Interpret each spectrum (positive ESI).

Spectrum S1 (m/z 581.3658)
155.0810 22 C7H11N2O2+
169.1331 99 C9H17N2O+
197.1288 90 C10H17N2O2+
215.1384 100 C10H19N2O3+
244.1292 41
272.1613 53
310.2127 31
367.2328 20 C18H31N4O4+
385.2485 20 C23H33N2O3+
581.3665 42 C28H49N6O7+ precursor
ID: [M+H]+ of C28H48N6O7; a weak lead is CC(C)CC(NC(=O)C(NC(=O)C1CCCN1)C(C)C)C(=O)NCC(=O)N1CCCC1C(=O)NC(C(=O)O)C(C)C or something close to it. Likely class: Polypeptides. tR 229 s.
Chance of each structure for C28H48N6O7 [M+H]+: 19% CC(C)CC(NC(=O)C(NC(=O)C1CCCN1)C(C)C)C(=O)NCC(=O)N1CCCC1C(=O)NC(C(=O)O)C(C)C; 81% something else

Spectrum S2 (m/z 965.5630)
183.1490 7 C10H19N2O+
211.1434 9 C11H19N2O2+
308.1972 7
650.3872 7
733.4218 8
751.4342 29
752.4376 11
852.4814 11
853.4855 6
965.5623 100 C45H77N10O13+ precursor
ID: Ion C45H77N10O13+, likely [M+H]+ of C45H76N10O13; structure open. tR 248 s.
Chance of each structure for C45H76N10O13 [M+H]+: 51% CCC(C)C(N)C(=O)N1CCCC1C(=O)N1CCCC1C(=O)NC(CC(C)C)C(=O)NC(C(=O)NC(CCC(N)=O)C(=O)NC(C(=O)N1CCCC1C(=O)NC(C(=O)O)C(C)C)C(C)O)C(C)O; 49% something else

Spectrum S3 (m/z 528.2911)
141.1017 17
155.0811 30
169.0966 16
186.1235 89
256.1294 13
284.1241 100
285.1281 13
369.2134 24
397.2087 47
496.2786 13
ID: Unassigned. tR 267 s.

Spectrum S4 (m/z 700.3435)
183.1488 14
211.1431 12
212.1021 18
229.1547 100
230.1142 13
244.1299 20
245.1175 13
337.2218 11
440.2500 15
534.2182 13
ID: Unassigned. tR 292 s.

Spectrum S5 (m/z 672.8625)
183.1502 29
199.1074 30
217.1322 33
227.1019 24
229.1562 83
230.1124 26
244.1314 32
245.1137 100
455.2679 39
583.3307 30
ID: No annotation. tR 309 s.

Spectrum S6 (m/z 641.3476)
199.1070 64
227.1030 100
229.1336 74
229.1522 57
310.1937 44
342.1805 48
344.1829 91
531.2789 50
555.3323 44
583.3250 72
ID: No annotation. tR 361 s.

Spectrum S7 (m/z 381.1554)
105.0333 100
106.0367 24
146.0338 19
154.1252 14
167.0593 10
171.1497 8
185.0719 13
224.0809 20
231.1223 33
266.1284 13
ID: By mass alone: 171.1497 C9H19N2O+. tR 363 s.

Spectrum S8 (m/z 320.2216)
93.8831 3
118.0658 4 C8H8N+
120.0800 100 C8H10N+
121.0830 10
131.0605 4
147.1114 4
166.0856 15 C9H12NO2+
196.9732 3
274.1205 4
293.1786 3
ID: Tentatively Phe-C10:0, CCCCCCCCCC(=O)NC(Cc1ccccc1)C(=O)O (C19H29NO3, [M+H]+). Likely class: Carboxylic acids and derivatives. A better scan would help confirm this. tR 375 s.
Chance of each structure for C19H29NO3 [M+H]+: 54% Phe-C10:0, CCCCCCCCCC(=O)NC(Cc1ccccc1)C(=O)O; 46% something else

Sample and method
Sample origin: Staphylococcus aureus
Acquired on: impact
Method: positive polarity, MS2
Medium: CA-MHB
Strain: TCH1516
Time: 1.0 h
Data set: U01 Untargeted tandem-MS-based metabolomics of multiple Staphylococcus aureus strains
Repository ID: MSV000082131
